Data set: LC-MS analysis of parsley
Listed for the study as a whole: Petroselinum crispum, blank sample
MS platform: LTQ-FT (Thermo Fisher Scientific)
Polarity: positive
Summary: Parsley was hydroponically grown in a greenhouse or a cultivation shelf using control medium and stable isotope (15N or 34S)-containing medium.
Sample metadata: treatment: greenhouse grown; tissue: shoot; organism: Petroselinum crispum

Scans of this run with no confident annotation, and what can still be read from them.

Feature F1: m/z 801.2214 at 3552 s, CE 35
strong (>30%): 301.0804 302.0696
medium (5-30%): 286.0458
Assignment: Ion formula probably C38H41O19+. A better scan would help confirm this. Some main peaks are unassigned, so the spectrum may be mixed.

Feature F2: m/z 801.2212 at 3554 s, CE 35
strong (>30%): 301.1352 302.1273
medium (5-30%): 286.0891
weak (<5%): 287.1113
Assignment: Ion formula probably C38H41O19+. A better scan would help confirm this. Some main peaks are unassigned, so the spectrum may be mixed.

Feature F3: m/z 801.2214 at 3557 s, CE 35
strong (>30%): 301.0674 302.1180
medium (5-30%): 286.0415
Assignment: Ion formula probably C38H41O19+. A better scan would help confirm this.

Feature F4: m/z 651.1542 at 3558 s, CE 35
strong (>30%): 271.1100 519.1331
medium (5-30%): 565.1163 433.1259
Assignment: Tentative formulas, best first: C27H32NaO17+ 0.17; C23H32N4O16P+ 0.14. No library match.

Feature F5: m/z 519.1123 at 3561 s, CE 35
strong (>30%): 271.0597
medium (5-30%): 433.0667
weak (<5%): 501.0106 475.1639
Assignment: Ion formula probably C24H23O13+. The spectrum may be mixed.
Peak assignments: 271.0597: C15H11O5+
Candidates, with the chance of each: Malonylgenistin, O=C(O)CC(=O)OCC1OC(Oc2cc(O)c3c(=O)c(-c4ccc(O)cc4)coc3c2)C(O)C(O)C1O as [M+H]+ 0.17; O=C(O)CC(=O)OCC1OC(Oc2cc(O)c3c(=O)cc(-c4ccc(O)cc4)oc3c2)C(O)C(O)C1O as [M+H]+ 0.06; Pelargonidin 3-O-(6-O-malonyl-glucoside), O=C(O)CC(=O)OCC1OC(Oc2cc3c(O)cc(O)cc3[o+]c2-c2ccc(O)cc2)C(O)C(O)C1O as [M]+ 0.05; none of these 0.72

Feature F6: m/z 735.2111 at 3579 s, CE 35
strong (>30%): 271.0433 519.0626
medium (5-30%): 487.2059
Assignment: Ion formula probably C32H40NaO18+.
Peak assignments: 519.0626: C19H19O17+; 271.0433: C9H12NaO8+

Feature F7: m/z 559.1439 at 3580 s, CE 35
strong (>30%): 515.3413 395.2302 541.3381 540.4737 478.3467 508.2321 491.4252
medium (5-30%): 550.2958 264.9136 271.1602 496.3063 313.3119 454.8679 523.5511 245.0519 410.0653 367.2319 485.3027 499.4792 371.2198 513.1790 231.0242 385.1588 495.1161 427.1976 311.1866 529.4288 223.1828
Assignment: Ion formula probably C27H27O13+. Some main peaks are unassigned, so the spectrum may be mixed.

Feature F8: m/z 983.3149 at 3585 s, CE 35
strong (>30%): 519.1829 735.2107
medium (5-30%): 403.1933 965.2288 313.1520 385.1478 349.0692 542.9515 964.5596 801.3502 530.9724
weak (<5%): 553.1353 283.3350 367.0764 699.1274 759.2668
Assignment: Ion formula probably C46H56NaO22+.
Peak assignments: 519.1829: C24H32NaO11+; 403.1933: C17H32NaO9+; 283.3350: C20H43+

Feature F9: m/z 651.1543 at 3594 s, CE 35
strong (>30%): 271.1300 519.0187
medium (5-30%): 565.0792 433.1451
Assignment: Tentative formulas, best first: C23H32N4O16P+ 0.13. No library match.

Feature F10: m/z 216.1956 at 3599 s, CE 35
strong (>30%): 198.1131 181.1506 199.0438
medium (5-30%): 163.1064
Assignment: Ion formula probably C12H26NO2+. Some main peaks are unassigned, so the spectrum may be mixed.

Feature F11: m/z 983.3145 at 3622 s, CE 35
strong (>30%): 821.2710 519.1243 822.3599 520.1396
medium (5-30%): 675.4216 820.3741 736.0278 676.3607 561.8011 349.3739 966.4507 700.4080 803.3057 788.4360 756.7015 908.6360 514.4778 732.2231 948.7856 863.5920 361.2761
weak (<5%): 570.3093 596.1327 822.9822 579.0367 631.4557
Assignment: Ion formula probably C46H56NaO22+.

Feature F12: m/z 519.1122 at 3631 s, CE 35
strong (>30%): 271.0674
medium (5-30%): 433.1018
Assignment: Ion formula probably C24H23O13+. A better scan would help confirm this. The spectrum may be mixed.

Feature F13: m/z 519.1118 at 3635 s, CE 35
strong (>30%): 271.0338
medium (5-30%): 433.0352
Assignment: Ion formula probably C24H23O13+. A better scan would help confirm this. Some main peaks are unassigned, so the spectrum may be mixed. The spectrum may be mixed.

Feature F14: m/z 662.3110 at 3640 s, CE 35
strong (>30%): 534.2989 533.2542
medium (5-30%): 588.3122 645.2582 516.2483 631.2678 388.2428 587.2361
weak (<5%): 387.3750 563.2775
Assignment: Precursor loses CH5N to 631.2678, C2H2O3 to 588.3122. No formula scored well. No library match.

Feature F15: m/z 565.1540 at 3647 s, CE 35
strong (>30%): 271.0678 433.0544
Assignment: Ion formula probably C26H29O14+. A better scan would help confirm this.
